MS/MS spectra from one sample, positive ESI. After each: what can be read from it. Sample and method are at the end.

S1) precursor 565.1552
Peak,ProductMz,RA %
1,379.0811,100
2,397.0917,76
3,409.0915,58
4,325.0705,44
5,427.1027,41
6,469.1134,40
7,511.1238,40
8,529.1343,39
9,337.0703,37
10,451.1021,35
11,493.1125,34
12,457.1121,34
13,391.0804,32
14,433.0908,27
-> Composition C26H29O14+; not identified further. Likely class: Flavonoids. Estimated probability 1.00. Elutes at 245 s.
Fragment ions: 529.1343 = C26H25O12+ (loss of 2 H2O) | 511.1238 = C26H23O11+ (loss of 3 H2O) | 493.1125 = C26H21O10+ (loss of H8O4) | 469.1134 = C24H21O10+ (loss of C2H8O4) | 457.1121 = C23H21O10+ | 451.1021 = C24H19O9+ | 427.1027 = C22H19O9+ | 397.0917 = C21H17O8+ | 337.0703 = C19H13O6+ | 325.0705 = C18H13O6+

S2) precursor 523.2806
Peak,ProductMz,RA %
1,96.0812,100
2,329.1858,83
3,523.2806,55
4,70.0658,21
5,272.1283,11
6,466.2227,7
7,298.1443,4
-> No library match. Candidate ion formulas, none certain: C30H39N2O6+ (score 0.77, explains 80%). Assuming C30H39N2O6+: fragment formulas: 466.2227 C27H32NO6+, 329.1858 C19H25N2O3+, 298.1443 C18H20NO3+, 272.1283 C16H18NO3+, 96.0812 C6H10N+, 70.0658 C4H8N+. Elutes at 280 s.

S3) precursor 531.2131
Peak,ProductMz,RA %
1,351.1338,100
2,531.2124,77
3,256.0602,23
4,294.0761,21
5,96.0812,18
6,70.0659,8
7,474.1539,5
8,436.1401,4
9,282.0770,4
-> Tentative composition C30H31N2O7+. Estimated probability 0.72. Elutes at 278 s.
Structure candidates for C30H30N2O7 [M+H]+, most likely first: CCOc1ccc(C(=O)COC(=O)c2ccc(NC(=O)CC3OCCN(Cc4ccccc4)C3=O)cc2)cc1, p=0.16 | none of these, p=0.84
Fragment ions: 531.2124 = C30H31N2O7+ (precursor) | 474.1539 = C27H24NO7+ (loss of C3H7N) | 436.1401 = C24H22NO7+ (loss of C6H9N) | 351.1338 = C20H19N2O4+ | 294.0761 = C17H12NO4+ | 256.0602 = C14H10NO4+ | 96.0812 = C6H10N+ | 70.0659 = C4H8N+

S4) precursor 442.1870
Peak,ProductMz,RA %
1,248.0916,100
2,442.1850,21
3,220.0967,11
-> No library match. Candidate ion formulas, none certain: C24H28NO7+ (score 0.60, explains 89%). Assuming C24H28NO7+: fragments: 248.0916 C13H14NO4+, 220.0967 C12H14NO3+. Elutes at 305 s.

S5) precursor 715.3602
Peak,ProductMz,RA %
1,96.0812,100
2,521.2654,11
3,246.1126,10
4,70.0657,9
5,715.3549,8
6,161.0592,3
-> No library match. No formula scored well. Low-mass fragments fit 96.0812 C6H10N+, 70.0657 C4H8N+. Elutes at 301 s.

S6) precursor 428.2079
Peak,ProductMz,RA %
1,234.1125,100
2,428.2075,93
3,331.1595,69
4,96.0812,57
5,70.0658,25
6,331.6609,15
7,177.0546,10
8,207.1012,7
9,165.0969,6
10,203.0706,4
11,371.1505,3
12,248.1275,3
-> Tentative composition C24H30NO6+. A better scan would help confirm this. Estimated probability 0.88. Elutes at 299 s.
Fragment ions: 428.2075 = C24H30NO6+ (precursor) | 234.1125 = C13H16NO3+ | 207.1012 = C12H15O3+ | 177.0546 = C10H9O3+ | 96.0812 = C6H10N+ | 70.0658 = C4H8N+

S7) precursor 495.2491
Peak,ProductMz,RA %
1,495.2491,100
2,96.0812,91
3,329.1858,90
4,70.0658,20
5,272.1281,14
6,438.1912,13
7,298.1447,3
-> Tentative composition C28H35N2O6+. Estimated probability 0.77. Elutes at 235 s.
Fragment ions: 495.2491 = C28H35N2O6+ (precursor) | 438.1912 = C25H28NO6+ (loss of C3H7N) | 329.1858 = C19H25N2O3+ | 272.1281 = C16H18NO3+ | 96.0812 = C6H10N+ | 70.0658 = C4H8N+

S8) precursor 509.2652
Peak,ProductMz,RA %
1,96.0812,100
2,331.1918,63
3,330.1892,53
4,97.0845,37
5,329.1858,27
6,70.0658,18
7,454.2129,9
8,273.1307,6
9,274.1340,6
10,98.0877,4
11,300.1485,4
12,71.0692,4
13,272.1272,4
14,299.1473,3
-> Tentative composition C29H37N2O6+. A better scan would help confirm this. Estimated probability 0.75. Elutes at 241 s.
Fragment ions: 331.1918 = C20H27O4+ | 329.1858 = C19H25N2O3+ | 96.0812 = C6H10N+ | 70.0658 = C4H8N+

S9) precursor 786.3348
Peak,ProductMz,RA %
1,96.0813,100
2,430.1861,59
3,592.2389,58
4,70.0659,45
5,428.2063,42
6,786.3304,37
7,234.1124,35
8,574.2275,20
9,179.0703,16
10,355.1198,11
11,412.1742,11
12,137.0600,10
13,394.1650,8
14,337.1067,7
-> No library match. No formula scored well. Low-mass fragments fit 137.0600 C8H9O2+, 96.0813 C6H10N+. Elutes at 292 s.

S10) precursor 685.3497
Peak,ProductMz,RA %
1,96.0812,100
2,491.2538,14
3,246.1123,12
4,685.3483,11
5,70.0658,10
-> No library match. No formula scored well. Low-mass fragments fit 96.0812 C6H10N+, 70.0658 C4H8N+. Elutes at 301 s.

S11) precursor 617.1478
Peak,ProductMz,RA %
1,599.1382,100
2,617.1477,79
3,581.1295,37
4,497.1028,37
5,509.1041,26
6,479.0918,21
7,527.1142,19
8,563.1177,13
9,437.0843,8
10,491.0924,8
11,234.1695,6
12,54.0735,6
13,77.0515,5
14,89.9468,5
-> Likely Vicenin 2, O=c1cc(-c2ccc(O)cc2)oc2c(C3OC(CO)C(O)C(O)C3O)c(O)c(C3OC(CO)C(O)C(O)C3O)c(O)c12 (C27H30O15, [M+Na]+). Likely class: Flavonoids. Estimated probability 0.82. Elutes at 213 s.
Structure candidates for C27H30O15 [M+Na]+, most likely first: Vicenin 2, O=c1cc(-c2ccc(O)cc2)oc2c(C3OC(CO)C(O)C(O)C3O)c(O)c(C3OC(CO)C(O)C(O)C3O)c(O)c12, p=0.82 | O=c1c(-c2ccc(O)cc2)coc2c(C3OC(CO)C(O)C(O)C3O)c(O)c(C3OC(CO)C(O)C(O)C3O)c(O)c12, p=0.04 | none of these, p=0.14
Fragment ions: 617.1477 = C27H30NaO15+ (precursor) | 599.1382 = C27H28NaO14+ (loss of H2O) | 437.0843 = C21H18NaO9+

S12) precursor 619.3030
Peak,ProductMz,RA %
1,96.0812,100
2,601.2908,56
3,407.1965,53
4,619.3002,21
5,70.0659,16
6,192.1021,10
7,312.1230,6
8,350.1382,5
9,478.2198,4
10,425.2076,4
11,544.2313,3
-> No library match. Candidate ion formulas, none certain: C35H43N2O8+ (score 0.39, explains 81%). Low-mass fragments fit 96.0812 C6H10N+. Elutes at 292 s.

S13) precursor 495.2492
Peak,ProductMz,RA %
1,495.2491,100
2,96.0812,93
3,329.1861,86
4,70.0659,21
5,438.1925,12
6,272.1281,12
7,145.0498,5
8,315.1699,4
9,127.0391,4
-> Tentative composition C28H35N2O6+. Estimated probability 0.77. Elutes at 211 s.
Fragment ions: 495.2491 = C28H35N2O6+ (precursor) | 438.1925 = C25H28NO6+ (loss of C3H7N) | 329.1861 = C19H25N2O3+ | 315.1699 = C18H23N2O3+ | 272.1281 = C16H18NO3+ | 145.0498 = C6H9O4+ | 127.0391 = C6H7O3+ | 96.0812 = C6H10N+ | 70.0659 = C4H8N+

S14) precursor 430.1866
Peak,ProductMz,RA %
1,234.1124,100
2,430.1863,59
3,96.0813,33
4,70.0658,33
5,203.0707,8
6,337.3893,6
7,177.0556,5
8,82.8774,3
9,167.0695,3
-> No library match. Candidate ion formulas, none certain: C23H28NO7+ (score 0.81, explains 53%). If right, neutral C23H27NO7, [M+H]+. Assuming C23H28NO7+: fragments: 234.1124 C13H16NO3+, 203.0707 C12H11O3+, 177.0556 C10H9O3+, 96.0813 C6H10N+, 70.0658 C4H8N+. Elutes at 165 s.

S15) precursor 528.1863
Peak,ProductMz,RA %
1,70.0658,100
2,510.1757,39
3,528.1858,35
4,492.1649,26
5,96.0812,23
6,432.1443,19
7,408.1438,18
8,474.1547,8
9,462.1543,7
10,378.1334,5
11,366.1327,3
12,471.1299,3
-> Tentative composition C25H31NNaO10+. Another ion of the same compound would help confirm this. Estimated probability 0.74. Elutes at 233 s.
Fragment ions: 528.1858 = C25H31NNaO10+ (precursor) | 510.1757 = C25H29NNaO9+ (loss of H2O) | 432.1443 = C25H22NO6+ (loss of H9NaO4) | 378.1334 = C22H20NO5+ | 96.0812 = C6H10N+ | 70.0658 = C4H8N+

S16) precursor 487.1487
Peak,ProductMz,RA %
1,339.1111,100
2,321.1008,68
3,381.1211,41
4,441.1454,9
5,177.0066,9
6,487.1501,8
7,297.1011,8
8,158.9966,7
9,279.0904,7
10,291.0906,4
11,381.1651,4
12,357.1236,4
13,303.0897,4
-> Tentative composition C25H24N2NaO7+. Another ion of the same compound would help confirm this. Estimated probability 0.52. Elutes at 215 s.
Fragment ions: 487.1501 = C25H24N2NaO7+ (precursor) | 381.1211 = C22H18N2NaO3+ | 339.1111 = C20H16N2NaO2+ | 321.1008 = C20H14N2NaO+ | 297.1011 = C18H14N2NaO+ | 279.0904 = C18H12N2Na+

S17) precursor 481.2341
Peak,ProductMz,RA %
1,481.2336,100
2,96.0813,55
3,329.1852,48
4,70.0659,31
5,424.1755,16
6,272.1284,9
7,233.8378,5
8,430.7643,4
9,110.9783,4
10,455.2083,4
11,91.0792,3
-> Likely formula C27H32N2O6 ([M+H]+, ion C27H33N2O6+). Estimated probability 0.78. Elutes at 143 s.
Fragment ions: 481.2336 = C27H33N2O6+ (precursor) | 424.1755 = C24H26NO6+ (loss of C3H7N) | 272.1284 = C16H18NO3+ | 96.0813 = C6H10N+ | 70.0659 = C4H8N+

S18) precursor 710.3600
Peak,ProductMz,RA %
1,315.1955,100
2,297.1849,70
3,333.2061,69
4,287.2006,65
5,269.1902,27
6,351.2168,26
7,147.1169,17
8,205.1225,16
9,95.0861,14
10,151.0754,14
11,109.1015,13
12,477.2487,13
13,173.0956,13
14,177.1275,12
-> Likely formula C32H52O16 ([M+NH4]+, ion C32H56NO16+). Estimated probability 0.82. Elutes at 289 s.
Fragment ions: 351.2168 = C20H31O5+ | 333.2061 = C20H29O4+ | 315.1955 = C20H27O3+ | 297.1849 = C20H25O2+ | 287.2006 = C19H27O2+ | 269.1902 = C19H25O+ | 205.1225 = C13H17O2+ | 177.1275 = C12H17O+ | 173.0956 = C12H13O+ | 151.0754 = C9H11O2+ | 147.1169 = C11H15+ | 109.1015 = C8H13+ | 95.0861 = C7H11+

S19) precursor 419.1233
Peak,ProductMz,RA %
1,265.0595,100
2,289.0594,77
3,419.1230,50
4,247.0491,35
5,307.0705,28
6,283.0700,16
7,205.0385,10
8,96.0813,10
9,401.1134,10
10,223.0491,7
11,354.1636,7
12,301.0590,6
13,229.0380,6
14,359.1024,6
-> Reads as metal adduct ion. Estimated probability 0.71. Elutes at 291 s.

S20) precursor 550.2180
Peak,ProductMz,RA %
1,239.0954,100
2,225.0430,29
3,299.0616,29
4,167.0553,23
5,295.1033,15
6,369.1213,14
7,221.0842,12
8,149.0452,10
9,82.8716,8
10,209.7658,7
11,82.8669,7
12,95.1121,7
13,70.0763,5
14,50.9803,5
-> Reads as siloxane background ion. Estimated probability 0.95. Elutes at 142 s.

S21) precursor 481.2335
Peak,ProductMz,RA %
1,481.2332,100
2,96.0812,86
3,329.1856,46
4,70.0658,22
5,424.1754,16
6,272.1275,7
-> Likely formula C27H32N2O6 ([M+H]+, ion C27H33N2O6+). Estimated probability 0.79. Elutes at 213 s.
Fragment ions: 481.2332 = C27H33N2O6+ (precursor) | 424.1754 = C24H26NO6+ (loss of C3H7N) | 329.1856 = C19H25N2O3+ | 96.0812 = C6H10N+ | 70.0658 = C4H8N+

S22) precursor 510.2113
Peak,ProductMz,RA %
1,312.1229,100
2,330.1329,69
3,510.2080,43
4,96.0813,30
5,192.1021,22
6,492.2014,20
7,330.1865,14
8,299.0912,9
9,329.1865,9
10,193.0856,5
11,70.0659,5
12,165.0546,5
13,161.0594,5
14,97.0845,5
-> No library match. No formula scored well. Mass differences fit H2O to 492.2014. Low-mass fragments fit 96.0813 C6H10N+. Elutes at 307 s.

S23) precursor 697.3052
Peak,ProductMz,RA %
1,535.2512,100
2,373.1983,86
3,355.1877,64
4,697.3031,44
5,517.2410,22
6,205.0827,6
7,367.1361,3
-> Likely formula C32H50O15 ([M+Na]+, ion C32H50NaO15+). Estimated probability 0.81. Elutes at 310 s.
Fragment ions: 697.3031 = C32H50NaO15+ (precursor) | 535.2512 = C26H40NaO10+ | 517.2410 = C26H38NaO9+ | 373.1983 = C20H30NaO5+ | 355.1877 = C20H28NaO4+

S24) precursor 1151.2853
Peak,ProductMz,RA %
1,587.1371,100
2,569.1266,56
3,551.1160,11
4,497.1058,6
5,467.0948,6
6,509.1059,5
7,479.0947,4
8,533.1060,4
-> Composition C52H56NaO28+; not identified further. Some main peaks are unassigned, so the spectrum may be mixed. Elutes at 241 s.

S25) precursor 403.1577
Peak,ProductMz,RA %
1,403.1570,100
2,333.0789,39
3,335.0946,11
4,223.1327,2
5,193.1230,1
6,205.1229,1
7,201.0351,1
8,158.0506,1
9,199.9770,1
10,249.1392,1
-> Tentatively C=CC(C)(C)OC1OC(COC2OCC(O)(CO)C2O)C(O)C(O)C1O or a related isomer (C16H28O10, [M+Na]+). Estimated probability 0.59. Elutes at 212 s.
Structure candidates for C16H28O10 [M+Na]+, most likely first: C=CC(C)(C)OC1OC(COC2OCC(O)(CO)C2O)C(O)C(O)C1O, p=0.12 | Prenyl apiosyl-(1->6)-glucoside, CC(C)=CCOC1OC(COC2OCC(O)(CO)C2O)C(O)C(O)C1O, p=0.07 | Pentose-Hexose + C5H9, CC(C)=CCOC1OC(COC2OCC(O)C(O)C2O)C(O)C(O)C1O, p=0.05 | none of these, p=0.76
Fragment ions: 403.1570 = C16H28NaO10+ (precursor) | 335.0946 = C11H20NaO10+ (loss of C5H8) | 333.0789 = C11H18NaO10+ (loss of C5H10) | 223.1327 = C13H19O3+

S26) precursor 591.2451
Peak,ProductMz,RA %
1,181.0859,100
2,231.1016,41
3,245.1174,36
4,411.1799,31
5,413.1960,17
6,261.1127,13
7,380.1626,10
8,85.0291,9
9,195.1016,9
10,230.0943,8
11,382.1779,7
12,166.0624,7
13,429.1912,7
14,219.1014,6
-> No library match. Candidate ion formulas, none certain: C30H39O12+ (score 0.49, explains 94%). Low-mass fragments fit 85.0291 C4H5O2+. Elutes at 309 s.

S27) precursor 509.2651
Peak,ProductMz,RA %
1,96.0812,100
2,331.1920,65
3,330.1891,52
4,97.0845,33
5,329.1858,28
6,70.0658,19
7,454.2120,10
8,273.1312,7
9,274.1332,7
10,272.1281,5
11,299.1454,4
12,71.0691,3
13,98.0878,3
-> Tentative composition C29H37N2O6+. A better scan would help confirm this. Estimated probability 0.75. Elutes at 215 s.
Fragment ions: 331.1920 = C20H27O4+ | 329.1858 = C19H25N2O3+ | 272.1281 = C16H18NO3+ | 96.0812 = C6H10N+ | 70.0658 = C4H8N+

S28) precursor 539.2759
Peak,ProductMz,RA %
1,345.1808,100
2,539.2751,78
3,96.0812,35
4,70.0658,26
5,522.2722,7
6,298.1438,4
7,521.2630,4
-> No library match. Candidate ion formulas, none certain: C30H39N2O7+ (score 0.75, explains 78%). If right, neutral C30H38N2O7, [M+H]+. Assuming C30H39N2O7+: fragment formulas: 345.1808 C19H25N2O4+, 96.0812 C6H10N+, 70.0658 C4H8N+. Elutes at 280 s.

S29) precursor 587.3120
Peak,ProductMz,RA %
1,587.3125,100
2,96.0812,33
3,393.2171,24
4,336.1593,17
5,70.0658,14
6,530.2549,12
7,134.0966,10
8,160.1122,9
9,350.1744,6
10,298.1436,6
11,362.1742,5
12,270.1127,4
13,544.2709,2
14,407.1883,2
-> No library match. Candidate ion formulas, none certain: C35H43N2O6+ (score 0.30, explains 92%). Low-mass fragments fit 160.1122 C11H14N+, 134.0966 C9H12N+, 96.0812 C6H10N+. Elutes at 289 s.

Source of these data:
Organism: Areca catechu
Instrument: Orbitrap Fusion
Material: leaf
Setting: botanical garden, adult live plants
Title: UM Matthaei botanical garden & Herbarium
